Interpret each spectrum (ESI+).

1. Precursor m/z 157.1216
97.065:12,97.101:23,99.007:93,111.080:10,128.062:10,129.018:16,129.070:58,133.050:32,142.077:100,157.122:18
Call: C9H17O2+; most likely C9H16O2 as [M+H]+. No structure assigned. Elutes at 9.1 min.

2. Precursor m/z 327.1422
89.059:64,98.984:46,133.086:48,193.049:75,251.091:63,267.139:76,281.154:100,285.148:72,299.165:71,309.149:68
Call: Ion formula probably C16H23O7+. Elutes at 9.1 min.

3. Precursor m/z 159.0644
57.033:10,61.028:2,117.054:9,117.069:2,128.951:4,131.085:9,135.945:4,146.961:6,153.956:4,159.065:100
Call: C7H11O4+; most likely C7H10O4 as [M+H]+. No structure assigned. Elutes at 9.2 min.

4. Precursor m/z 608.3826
73.028:19 (C3H5O2+),87.044:33 (C4H7O2+),89.059:70 (C4H9O2+),99.044:36 (C5H7O2+),101.059:17 (C5H9O2+),103.075:15 (C5H11O2+),113.059:17 (C6H9O2+),125.059:22 (C7H9O2+),133.086:50 (C6H13O3+),143.070:100 (C7H11O3+)
Call: [M+NH4]+ of C26H54O14; a weak lead is HO-PEG13-OH, OCCOCCOCCOCCOCCOCCOCCOCCOCCOCCOCCOCCOCCO or something close to it. (p = 0.51). Elutes at 9.3 min.
Possible structures for C26H54O14 [M+NH4]+ (probability): HO-PEG13-OH, OCCOCCOCCOCCOCCOCCOCCOCCOCCOCCOCCOCCOCCO 0.17; not listed 0.83

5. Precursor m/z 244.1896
56.050:9 (C3H6N+),59.049:20 (C3H7O+),83.049:7 (C5H7O+),98.060:6 (C5H8NO+),116.070:9 (C5H10NO2+),128.107:24 (C7H14NO+),140.107:14 (C8H14NO+),146.117:82 (C7H16NO2+ (loss of C6H10O)),170.117:7 (C9H16NO2+ (loss of C4H10O)),244.190:100 (C13H26NO3+ precursor)
Call: [M+H]+ of C13H25NO3; best candidate, uncertain: CC(C)(O)CON1C(C)(C)CC(=O)CC1(C)C. (p = 0.63). Elutes at 9.3 min.
Possible structures for C13H25NO3 [M+H]+ (probability): CC(C)(O)CON1C(C)(C)CC(=O)CC1(C)C 0.63; CC(C)(O)CON1CCC(=O)C(C)(C)C1(C)C 0.07; not listed 0.30

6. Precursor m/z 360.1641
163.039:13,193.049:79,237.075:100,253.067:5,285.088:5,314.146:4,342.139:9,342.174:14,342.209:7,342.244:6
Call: C16H26NO8+; most likely C16H22O8 as [M+NH4]+. No structure assigned. Elutes at 9.3 min.

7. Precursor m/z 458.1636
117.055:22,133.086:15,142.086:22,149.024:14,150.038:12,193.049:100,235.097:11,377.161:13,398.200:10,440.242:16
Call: No annotation. Elutes at 9.5 min.

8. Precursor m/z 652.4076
73.028:23 (C3H5O2+),87.044:43 (C4H7O2+),89.059:89 (C4H9O2+),99.044:41 (C5H7O2+),101.059:21 (C5H9O2+),103.075:19 (C5H11O2+),113.059:26 (C6H9O2+),125.059:21 (C7H9O2+),133.085:62 (C6H13O3+),143.070:100 (C7H11O3+)
Call: [M+NH4]+ of C28H58O15; a weak lead is HO-PEG14-OH, OCCOCCOCCOCCOCCOCCOCCOCCOCCOCCOCCOCCOCCOCCO or something close to it. (p = 0.51). Elutes at 9.6 min.

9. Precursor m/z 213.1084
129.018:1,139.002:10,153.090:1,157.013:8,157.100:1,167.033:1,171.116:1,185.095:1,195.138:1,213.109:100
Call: Composition C9H18NaO4+; not identified further. Another ion of the same compound would help confirm this. Elutes at 9.6 min.

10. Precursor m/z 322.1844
114.091:4,122.883:3,157.049:100 (C7H9O4+),203.091:18 (C9H15O5+),209.165:8,254.074:4,276.161:5,304.161:5,304.193:5,320.104:3
Call: C14H28NO7+; most likely C14H24O7 as [M+NH4]+. No structure assigned. This scan alone may not settle the call. (p = 0.89). Elutes at 9.7 min.

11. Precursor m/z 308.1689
157.049:100 (C7H9O4+),188.035:2,203.091:17 (C9H15O5+),213.076:2,248.045:3,290.177:3
Call: Ion formula probably C13H26NO7+. (p = 0.80). Elutes at 9.7 min.

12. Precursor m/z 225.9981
179.993:49 (C8H6NS2+ (loss of CH2O2)),198.004:6 (C8H8NOS2+ (loss of CO)),207.988:100 (C9H6NOS2+ (loss of H2O)),225.999:77 (C9H8NO2S2+ precursor)
Call: Likely 2-(1,3-benzothiazol-2-ylsulfanyl)acetic acid, O=C(O)CSc1nc2ccccc2s1 (C9H7NO2S2, [M+H]+). Class: Benzothiazoles. (p = 0.79). Elutes at 9.8 min.
Possible structures for C9H7NO2S2 [M+H]+ (probability): 2-(1,3-benzothiazol-2-ylsulfanyl)acetic acid, O=C(O)CSc1nc2ccccc2s1 0.79; not listed 0.21

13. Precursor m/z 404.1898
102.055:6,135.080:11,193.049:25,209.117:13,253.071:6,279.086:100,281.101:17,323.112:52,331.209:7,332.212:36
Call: By mass alone: 135.080 C9H11O+, 102.055 C4H8NO2+. Elutes at 9.9 min.

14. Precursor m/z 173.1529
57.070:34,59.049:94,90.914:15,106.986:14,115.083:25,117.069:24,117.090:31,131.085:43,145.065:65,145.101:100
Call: Composition C10H21O2+; not identified further. Elutes at 9.9 min.

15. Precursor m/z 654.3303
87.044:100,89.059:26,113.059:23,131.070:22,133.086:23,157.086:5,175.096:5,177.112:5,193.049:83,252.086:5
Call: By mass alone: 133.086 C6H13O3+, 131.070 C6H11O3+, 113.059 C6H9O2+, 89.059 C4H9O2+, 87.044 C4H7O2+. Commonly read as 133.086 (polyethylene glycol unit), 89.059 (polyethylene glycol unit), though other structures fit. Elutes at 9.9 min.

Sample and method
Source given for the study: environmental samples
Mass spectrometer: LTQ Orbitrap Elite
Run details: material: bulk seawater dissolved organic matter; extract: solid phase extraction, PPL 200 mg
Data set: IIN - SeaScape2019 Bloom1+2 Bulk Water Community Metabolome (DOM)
Keywords: Exometabolome, DOM, non-targeted Metabolomics, Ocean Community Metabolome
